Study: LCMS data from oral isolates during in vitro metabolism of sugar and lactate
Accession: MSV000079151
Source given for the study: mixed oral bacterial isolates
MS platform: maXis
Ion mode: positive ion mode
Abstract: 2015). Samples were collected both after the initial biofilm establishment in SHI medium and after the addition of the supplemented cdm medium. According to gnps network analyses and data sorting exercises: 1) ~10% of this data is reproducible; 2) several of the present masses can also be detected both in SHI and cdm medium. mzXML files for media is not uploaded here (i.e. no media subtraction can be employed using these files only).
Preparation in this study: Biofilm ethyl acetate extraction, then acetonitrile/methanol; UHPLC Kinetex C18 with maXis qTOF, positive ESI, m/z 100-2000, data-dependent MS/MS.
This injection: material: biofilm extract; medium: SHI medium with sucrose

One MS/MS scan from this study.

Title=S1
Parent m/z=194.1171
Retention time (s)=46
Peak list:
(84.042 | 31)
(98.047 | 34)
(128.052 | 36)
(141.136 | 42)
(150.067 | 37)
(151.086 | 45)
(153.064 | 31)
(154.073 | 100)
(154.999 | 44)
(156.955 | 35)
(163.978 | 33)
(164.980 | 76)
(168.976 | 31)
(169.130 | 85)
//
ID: No confident match or formula.
